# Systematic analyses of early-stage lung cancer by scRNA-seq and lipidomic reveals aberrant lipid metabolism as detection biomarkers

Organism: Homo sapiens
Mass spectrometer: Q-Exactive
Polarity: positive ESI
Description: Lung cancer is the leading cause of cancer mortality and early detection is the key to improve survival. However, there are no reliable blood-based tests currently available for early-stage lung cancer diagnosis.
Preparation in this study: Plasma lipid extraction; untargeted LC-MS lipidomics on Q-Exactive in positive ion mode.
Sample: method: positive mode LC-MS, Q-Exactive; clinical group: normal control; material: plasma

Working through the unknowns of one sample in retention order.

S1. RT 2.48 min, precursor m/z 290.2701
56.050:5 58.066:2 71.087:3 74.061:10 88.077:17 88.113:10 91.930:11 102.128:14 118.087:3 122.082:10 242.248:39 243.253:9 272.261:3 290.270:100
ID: Likely formula C16H35NO3 ([M+H]+, ion C16H36NO3+). Likely class: Organonitrogen compounds.
Structure candidates for C16H35NO3 [M+H]+, most likely first: N,N-bis(2-hydroxyethyl)dodecan-1-amine oxide, CCCCCCCCCCCC[N+]([O-])(CCO)CCO, p=0.46; none of these, p=0.54
Peaks: m/z 56.050 C3H6N+; m/z 58.066 C3H8N+; m/z 71.087 C5H11+; m/z 74.061 C3H8NO+; m/z 88.077 C4H10NO+; m/z 88.113 C5H14N+; m/z 102.128 C6H16N+; m/z 118.087 C5H12NO2+; m/z 122.082 C4H12NO3+; m/z 242.248 C15H32NO+; m/z 272.261 C16H34NO2+; m/z 290.270 C16H36NO3+ (precursor)

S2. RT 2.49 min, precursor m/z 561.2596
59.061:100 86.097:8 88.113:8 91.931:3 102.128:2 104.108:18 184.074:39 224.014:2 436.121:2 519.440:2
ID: Low-mass fragments fit 104.108 C5H14NO+, 88.113 C5H14N+, 86.097 C5H12N+, 59.061 C2H7N2+.

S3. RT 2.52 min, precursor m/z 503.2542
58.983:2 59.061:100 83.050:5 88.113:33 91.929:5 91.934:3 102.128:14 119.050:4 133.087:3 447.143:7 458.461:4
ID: Low-mass fragments fit 102.128 C6H16N+, 88.113 C5H14N+, 59.061 C2H7N2+. Candidate ion formulas, none certain: C30H35N2O5+ (score 0.11, explains 71%).

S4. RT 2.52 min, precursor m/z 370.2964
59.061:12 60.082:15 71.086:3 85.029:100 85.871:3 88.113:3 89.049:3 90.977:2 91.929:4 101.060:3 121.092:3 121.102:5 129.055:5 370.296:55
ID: Likely formula C21H40NO4 ([M]+, ion C21H40NO4+). Likely class: Fatty Acyls.
Peaks: m/z 60.082 C3H10N+; m/z 85.029 C4H5O2+; m/z 121.102 C9H13+; m/z 129.055 C6H9O3+; m/z 370.296 C21H40NO4+ (precursor)

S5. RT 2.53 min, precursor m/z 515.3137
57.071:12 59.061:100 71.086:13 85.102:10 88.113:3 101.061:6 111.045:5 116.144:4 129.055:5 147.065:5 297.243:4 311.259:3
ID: Low-mass fragments fit 101.061 C5H9O2+, 85.102 C6H13+, 71.086 C5H11+, 59.061 C2H7N2+, 57.071 C4H9+. Candidate ion formulas, none certain: C29H43N2O6+ (score 0.24, explains 90%).

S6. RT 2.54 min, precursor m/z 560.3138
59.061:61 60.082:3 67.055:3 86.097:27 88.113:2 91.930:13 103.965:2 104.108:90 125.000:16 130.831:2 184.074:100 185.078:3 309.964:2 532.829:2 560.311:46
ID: Low-mass fragments fit 104.108 C5H14NO+, 86.097 C5H12N+, 59.061 C2H7N2+.

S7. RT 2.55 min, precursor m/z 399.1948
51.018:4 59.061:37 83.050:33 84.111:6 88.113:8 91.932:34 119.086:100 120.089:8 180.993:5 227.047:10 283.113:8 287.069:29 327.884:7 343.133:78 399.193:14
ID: Precursor loses C4H8 to 343.133. Low-mass fragments fit 119.086 C9H11+, 88.113 C5H14N+, 59.061 C2H7N2+. Candidate ion formulas, none certain: C22H27N2O5+ (score 0.10, explains 76%).

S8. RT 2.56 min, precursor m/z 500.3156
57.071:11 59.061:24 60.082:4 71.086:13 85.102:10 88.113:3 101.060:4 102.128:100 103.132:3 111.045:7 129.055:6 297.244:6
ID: Low-mass fragments fit 102.128 C6H16N+, 85.102 C6H13+, 71.086 C5H11+, 59.061 C2H7N2+, 57.071 C4H9+.

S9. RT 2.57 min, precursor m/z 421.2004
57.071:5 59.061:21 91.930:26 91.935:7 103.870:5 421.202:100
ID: Low-mass fragments fit 59.061 C2H7N2+, 57.071 C4H9+.

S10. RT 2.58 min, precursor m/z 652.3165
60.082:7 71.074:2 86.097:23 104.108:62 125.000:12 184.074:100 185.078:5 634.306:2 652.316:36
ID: Low-mass fragments fit 104.108 C5H14NO+, 86.097 C5H12N+, 60.082 C3H10N+.

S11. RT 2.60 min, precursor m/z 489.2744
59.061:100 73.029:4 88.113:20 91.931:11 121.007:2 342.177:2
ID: Low-mass fragments fit 88.113 C5H14N+, 59.061 C2H7N2+.

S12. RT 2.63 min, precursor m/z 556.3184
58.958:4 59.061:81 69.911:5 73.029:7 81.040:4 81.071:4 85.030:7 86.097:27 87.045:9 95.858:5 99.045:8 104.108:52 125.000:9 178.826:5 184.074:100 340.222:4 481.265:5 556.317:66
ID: Low-mass fragments fit 104.108 C5H14NO+, 87.045 C4H7O2+, 86.097 C5H12N+, 85.030 C4H5O2+, 73.029 C3H5O2+, 59.061 C2H7N2+.

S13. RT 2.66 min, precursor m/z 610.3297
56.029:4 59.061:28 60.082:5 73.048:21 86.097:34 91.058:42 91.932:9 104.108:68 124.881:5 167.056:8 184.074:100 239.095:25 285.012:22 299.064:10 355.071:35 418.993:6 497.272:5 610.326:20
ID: Low-mass fragments fit 104.108 C5H14NO+, 86.097 C5H12N+, 60.082 C3H10N+, 59.061 C2H7N2+.

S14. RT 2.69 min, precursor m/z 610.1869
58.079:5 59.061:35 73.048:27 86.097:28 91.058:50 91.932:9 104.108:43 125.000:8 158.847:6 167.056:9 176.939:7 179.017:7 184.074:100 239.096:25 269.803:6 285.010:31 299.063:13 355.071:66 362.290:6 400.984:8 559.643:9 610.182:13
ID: Reads as siloxane background ion. This scan alone may not settle the call.

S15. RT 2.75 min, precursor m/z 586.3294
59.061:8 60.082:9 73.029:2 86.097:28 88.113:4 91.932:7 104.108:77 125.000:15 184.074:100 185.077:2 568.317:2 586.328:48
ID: Low-mass fragments fit 104.108 C5H14NO+, 86.097 C5H12N+, 60.082 C3H10N+, 59.061 C2H7N2+.

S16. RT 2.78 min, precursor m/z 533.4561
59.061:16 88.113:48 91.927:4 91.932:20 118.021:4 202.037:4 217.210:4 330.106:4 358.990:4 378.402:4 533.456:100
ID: Tentative composition C32H62NaO4+. Another ion of the same compound would help confirm this.

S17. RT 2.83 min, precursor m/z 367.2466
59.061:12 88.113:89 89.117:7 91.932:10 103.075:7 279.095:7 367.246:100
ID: Ion formula C19H36NaO5+; adduct and structure open. Another ion of the same compound would help confirm this. Some main peaks are unassigned, so the spectrum may be mixed.

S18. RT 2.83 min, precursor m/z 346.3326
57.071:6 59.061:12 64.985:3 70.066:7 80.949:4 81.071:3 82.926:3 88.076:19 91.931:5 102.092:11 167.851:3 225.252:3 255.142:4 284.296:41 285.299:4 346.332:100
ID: Tentatively 2-[2-(2-hydroxyethoxy)ethyl-tetradecylamino]ethanol, CCCCCCCCCCCCCCN(CCO)CCOCCO or a related isomer (C20H43NO3, [M+H]+).
Structure candidates for C20H43NO3 [M+H]+, most likely first: 2-[2-(2-hydroxyethoxy)ethyl-tetradecylamino]ethanol, CCCCCCCCCCCCCCN(CCO)CCOCCO, p=0.50; none of these, p=0.50
Peaks: m/z 57.071 C4H9+; m/z 70.066 C4H8N+; m/z 81.071 C6H9+; m/z 88.076 C4H10NO+; m/z 102.092 C5H12NO+; m/z 284.296 C18H38NO+; m/z 346.332 C20H44NO3+ (precursor)

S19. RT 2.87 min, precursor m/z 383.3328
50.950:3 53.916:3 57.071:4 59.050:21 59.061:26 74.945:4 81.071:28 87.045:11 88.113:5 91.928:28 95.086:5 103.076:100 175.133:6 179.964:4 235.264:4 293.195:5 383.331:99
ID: Tentative composition C27H43O+. This spectrum alone may not be enough to confirm it. Some main peaks are unassigned, so the spectrum may be mixed.
